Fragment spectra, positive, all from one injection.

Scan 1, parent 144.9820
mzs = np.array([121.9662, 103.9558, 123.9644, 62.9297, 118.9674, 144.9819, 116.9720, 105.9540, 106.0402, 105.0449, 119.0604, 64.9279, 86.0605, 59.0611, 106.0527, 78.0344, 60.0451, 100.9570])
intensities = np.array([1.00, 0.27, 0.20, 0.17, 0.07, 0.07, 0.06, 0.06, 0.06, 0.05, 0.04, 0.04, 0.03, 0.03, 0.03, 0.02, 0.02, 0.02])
Reads as inorganic or metal-containing ion. RT = 483 s

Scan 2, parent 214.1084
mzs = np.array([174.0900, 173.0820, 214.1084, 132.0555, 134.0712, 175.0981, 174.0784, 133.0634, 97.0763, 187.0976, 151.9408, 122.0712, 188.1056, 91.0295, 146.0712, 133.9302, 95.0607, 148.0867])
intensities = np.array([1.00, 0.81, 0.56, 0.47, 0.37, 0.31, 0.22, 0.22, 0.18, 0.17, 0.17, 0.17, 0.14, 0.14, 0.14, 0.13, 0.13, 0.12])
Losses from the precursor: HCN to 187.0976. The ion is C11H12N5+. A better scan would help confirm this. RT = 486 s

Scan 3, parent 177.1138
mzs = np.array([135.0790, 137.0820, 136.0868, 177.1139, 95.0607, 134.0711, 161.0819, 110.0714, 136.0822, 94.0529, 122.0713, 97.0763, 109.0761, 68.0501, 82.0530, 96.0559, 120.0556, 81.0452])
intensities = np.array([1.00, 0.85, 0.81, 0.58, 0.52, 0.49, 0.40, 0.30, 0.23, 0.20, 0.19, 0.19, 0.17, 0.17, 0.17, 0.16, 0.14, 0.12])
Best ion formula, uncertain: C9H13N4+. A better scan would help confirm this. RT = 486 s

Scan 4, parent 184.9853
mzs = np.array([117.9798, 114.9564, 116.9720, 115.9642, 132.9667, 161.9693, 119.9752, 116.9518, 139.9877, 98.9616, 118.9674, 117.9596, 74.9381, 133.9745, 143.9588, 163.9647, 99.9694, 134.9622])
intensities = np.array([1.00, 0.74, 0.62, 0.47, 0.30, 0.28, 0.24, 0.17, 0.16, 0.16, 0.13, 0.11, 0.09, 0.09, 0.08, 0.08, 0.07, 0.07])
Reads as inorganic or metal-containing ion. RT = 487 s

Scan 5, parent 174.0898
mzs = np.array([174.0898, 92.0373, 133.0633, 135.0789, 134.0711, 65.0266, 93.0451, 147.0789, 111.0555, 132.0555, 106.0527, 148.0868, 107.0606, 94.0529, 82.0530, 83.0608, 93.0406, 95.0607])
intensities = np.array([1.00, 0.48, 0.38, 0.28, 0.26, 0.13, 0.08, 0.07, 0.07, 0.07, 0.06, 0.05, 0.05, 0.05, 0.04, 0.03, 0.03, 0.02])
Losses from the precursor: HCN to 147.0789. By mass alone: 134.0711 C7H8N3+, 132.0555 C7H6N3+, 107.0606 C6H7N2+, 83.0608 C4H7N2+. RT = 487 s

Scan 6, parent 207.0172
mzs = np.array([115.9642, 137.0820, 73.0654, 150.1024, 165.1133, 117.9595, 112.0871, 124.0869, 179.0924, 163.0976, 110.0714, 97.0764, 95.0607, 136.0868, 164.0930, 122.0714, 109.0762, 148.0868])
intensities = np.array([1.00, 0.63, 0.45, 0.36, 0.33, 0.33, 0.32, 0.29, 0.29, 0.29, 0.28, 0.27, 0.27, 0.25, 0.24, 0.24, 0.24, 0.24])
Reads as inorganic or metal-containing ion. A better scan would help confirm this. RT = 489 s

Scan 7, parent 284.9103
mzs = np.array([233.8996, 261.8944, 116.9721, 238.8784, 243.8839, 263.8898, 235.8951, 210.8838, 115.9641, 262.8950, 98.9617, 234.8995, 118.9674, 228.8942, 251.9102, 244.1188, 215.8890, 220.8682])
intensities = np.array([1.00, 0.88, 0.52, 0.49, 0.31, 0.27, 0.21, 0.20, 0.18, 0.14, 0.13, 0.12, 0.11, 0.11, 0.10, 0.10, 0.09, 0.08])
Reads as inorganic or metal-containing ion. RT = 490 s

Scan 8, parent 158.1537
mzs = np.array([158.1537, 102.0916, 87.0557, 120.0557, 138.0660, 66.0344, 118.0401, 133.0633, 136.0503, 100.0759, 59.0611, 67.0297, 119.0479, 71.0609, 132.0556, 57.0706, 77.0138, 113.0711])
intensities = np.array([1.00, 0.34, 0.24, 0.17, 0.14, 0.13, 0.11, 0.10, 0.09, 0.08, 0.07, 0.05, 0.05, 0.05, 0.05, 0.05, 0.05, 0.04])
Losses from the precursor: C4H8 to 102.0916. Assigned ions: 102.0916 C5H12NO+, 100.0759 C5H10NO+, 57.0706 C4H9+. Ion C9H20NO+, likely [M+H]+ of C9H19NO; structure open. RT = 492 s

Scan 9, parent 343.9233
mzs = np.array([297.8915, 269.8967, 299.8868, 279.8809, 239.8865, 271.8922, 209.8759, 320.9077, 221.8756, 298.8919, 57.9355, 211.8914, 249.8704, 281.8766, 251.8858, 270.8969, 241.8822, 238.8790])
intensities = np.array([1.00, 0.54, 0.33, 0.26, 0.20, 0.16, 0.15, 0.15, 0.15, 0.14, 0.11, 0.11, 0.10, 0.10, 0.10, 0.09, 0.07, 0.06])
Reads as inorganic or metal-containing ion. RT = 493 s

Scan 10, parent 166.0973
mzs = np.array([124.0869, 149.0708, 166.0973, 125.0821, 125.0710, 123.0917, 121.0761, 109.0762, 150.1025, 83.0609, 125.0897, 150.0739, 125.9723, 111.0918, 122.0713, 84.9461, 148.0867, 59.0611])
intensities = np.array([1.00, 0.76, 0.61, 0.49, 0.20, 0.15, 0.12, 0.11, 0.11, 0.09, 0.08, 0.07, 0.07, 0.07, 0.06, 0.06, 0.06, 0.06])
Losses from the precursor: NH3 to 149.0708, C2H2O to 124.0869, HNCO to 123.0917, CH3NO to 121.0761. Peaks explained: 149.0708 C8H9N2O+, 125.0710 C6H9N2O+, 124.0869 C6H10N3+, 123.0917 C7H11N2+. Ion C8H12N3O+, likely [M+H]+ of C8H11N3O; structure open. RT = 493 s

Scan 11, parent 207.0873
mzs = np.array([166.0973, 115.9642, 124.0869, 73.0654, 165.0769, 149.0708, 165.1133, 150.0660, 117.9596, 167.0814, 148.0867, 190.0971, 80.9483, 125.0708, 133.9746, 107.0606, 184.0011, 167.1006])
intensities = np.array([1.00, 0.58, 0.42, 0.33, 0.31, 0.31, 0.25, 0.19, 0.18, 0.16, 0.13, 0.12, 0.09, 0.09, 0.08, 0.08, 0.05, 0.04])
Losses from the precursor: C2H2O to 165.0769. By mass alone: 148.0867 C8H10N3+, 125.0708 C6H9N2O+, 124.0869 C6H10N3+, 107.0606 C6H7N2+. RT = 494 s

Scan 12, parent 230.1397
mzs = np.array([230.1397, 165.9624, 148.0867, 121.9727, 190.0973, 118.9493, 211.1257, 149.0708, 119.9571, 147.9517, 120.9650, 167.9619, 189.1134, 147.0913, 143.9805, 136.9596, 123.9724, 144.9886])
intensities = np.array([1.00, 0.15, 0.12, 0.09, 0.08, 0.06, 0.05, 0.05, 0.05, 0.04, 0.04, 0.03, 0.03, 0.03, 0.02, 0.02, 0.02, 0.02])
The ion is C12H16N5+. A better scan would help confirm this. RT = 494 s

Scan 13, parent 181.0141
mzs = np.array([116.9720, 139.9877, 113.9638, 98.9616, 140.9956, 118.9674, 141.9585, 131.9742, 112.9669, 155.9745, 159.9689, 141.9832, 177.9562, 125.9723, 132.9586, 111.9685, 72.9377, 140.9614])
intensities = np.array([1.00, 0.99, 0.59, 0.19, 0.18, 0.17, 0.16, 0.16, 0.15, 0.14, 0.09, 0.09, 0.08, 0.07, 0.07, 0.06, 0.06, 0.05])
Reads as inorganic or metal-containing ion. RT = 494 s

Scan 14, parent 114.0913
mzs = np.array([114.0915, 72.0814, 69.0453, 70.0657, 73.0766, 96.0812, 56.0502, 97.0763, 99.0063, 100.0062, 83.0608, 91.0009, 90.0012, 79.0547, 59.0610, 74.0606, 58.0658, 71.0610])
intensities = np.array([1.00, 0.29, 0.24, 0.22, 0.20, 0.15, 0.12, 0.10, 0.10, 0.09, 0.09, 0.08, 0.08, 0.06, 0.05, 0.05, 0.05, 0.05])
Losses from the precursor: H2O to 96.0812, H2O + NH3 to 79.0547, C2H2O to 72.0814. Main product ions: 96.0812 C6H10N+, 79.0547 C6H7+, 74.0606 C3H8NO+, 72.0814 C4H10N+, 70.0657 C4H8N+, 56.0502 C3H6N+. Ion C6H12NO+, likely [M+H]+ of C6H11NO; structure open. RT = 495 s

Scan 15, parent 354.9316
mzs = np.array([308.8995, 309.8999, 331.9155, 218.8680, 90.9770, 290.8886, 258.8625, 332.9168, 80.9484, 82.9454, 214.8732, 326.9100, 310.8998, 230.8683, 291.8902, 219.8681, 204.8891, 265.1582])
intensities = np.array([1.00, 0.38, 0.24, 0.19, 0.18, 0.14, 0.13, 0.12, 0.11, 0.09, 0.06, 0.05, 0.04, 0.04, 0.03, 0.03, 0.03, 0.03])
Reads as inorganic or metal-containing ion. RT = 495 s

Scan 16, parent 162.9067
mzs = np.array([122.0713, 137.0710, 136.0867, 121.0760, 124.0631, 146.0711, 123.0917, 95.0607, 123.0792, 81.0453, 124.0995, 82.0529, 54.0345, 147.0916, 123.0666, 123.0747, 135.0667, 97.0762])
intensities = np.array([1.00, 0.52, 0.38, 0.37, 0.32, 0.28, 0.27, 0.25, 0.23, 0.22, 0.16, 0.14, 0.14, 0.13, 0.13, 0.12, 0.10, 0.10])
Reads as inorganic or metal-containing ion. A better scan would help confirm this. RT = 495 s

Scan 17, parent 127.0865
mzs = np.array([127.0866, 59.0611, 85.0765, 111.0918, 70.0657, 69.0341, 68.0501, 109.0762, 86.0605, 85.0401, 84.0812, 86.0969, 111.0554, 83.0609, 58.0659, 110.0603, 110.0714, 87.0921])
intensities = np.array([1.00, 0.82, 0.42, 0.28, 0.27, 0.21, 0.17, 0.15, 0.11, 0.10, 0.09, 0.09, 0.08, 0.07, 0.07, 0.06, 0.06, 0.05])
Losses from the precursor: H2O to 109.0762, C2H2O to 85.0765, C3H6 to 85.0401, HNCO to 84.0812. Ion C6H11N2O+, likely [M+H]+ of C6H10N2O; structure open. RT = 496 s

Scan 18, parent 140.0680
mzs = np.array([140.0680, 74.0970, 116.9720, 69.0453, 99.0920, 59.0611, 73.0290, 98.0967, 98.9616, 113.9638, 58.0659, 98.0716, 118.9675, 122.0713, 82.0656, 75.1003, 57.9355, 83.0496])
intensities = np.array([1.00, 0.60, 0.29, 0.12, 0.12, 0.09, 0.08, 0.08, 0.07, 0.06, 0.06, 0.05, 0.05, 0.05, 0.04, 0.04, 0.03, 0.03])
By mass alone: 98.0716 C4H8N3+. RT = 497 s

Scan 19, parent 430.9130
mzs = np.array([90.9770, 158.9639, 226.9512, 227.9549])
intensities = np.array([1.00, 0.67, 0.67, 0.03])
Likely salt cluster ion: C6H6O12Na7+. RT = 497 s

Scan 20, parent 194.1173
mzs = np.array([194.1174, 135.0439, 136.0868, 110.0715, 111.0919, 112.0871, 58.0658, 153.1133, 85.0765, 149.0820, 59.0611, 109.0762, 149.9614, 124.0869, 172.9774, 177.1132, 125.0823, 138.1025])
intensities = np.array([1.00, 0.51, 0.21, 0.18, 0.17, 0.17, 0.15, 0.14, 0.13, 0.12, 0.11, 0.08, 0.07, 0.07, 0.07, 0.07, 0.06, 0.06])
Losses from the precursor: C3H9N to 135.0439. Assigned ions: 135.0439 C8H7O2+, 58.0658 C3H8N+. The ion is C11H16NO2+. RT = 497 s

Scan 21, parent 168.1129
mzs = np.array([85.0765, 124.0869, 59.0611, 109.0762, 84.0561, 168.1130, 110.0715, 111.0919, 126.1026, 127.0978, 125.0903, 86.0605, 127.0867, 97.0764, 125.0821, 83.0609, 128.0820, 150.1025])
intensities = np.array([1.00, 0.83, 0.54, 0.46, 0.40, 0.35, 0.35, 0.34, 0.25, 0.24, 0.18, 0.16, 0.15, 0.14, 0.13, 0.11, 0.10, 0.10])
Losses from the precursor: C2H2O to 126.1026. Fragments: 124.0869 C6H10N3+, 85.0765 C4H9N2+, 59.0611 C2H7N2+. Ion C8H14N3O+, likely [M+H]+ of C8H13N3O; structure open. RT = 497 s

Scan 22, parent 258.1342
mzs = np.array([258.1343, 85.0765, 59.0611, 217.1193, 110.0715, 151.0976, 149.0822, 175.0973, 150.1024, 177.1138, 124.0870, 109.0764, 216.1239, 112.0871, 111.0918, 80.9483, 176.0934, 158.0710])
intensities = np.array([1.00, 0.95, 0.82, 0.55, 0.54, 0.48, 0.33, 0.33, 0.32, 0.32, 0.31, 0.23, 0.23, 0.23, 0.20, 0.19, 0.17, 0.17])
Losses from the precursor: C2H2O to 216.1239. By mass alone: 151.0976 C7H11N4+, 150.1024 C8H12N3+, 149.0822 C7H9N4+, 124.0870 C6H10N3+, 112.0871 C5H10N3+, 110.0715 C5H8N3+, 109.0764 C6H9N2+, 85.0765 C4H9N2+. RT = 498 s

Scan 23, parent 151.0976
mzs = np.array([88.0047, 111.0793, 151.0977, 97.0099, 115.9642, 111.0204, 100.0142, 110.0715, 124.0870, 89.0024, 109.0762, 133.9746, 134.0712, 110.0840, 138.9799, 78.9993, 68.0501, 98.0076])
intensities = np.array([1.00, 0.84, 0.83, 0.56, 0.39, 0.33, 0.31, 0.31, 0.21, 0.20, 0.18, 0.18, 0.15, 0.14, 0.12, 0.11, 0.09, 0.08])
Losses from the precursor: NH3 to 134.0712, HCN to 124.0870. The ion is C7H11N4+. A better scan would help confirm this. RT = 498 s

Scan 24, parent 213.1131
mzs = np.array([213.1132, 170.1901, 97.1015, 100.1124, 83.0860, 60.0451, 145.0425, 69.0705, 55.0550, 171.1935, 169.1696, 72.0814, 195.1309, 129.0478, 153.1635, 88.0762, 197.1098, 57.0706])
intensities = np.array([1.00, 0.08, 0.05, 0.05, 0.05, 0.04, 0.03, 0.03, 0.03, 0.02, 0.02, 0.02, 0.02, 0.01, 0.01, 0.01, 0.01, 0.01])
Best ion formula, uncertain: C12H13N4+. This ion alone may not settle the call. RT = 498 s

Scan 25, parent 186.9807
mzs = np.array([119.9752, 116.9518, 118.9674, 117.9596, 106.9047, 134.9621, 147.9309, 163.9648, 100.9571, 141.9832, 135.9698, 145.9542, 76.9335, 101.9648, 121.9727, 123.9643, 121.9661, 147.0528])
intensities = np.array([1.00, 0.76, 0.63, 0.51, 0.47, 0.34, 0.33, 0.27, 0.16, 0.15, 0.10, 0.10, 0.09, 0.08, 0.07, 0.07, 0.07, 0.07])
Reads as inorganic or metal-containing ion. RT = 498 s

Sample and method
Sample origin: Homo sapiens
Acquired on: Q Exactive
Study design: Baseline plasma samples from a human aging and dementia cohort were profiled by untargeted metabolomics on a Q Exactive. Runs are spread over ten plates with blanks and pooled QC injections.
Sample: material: blood plasma
Project: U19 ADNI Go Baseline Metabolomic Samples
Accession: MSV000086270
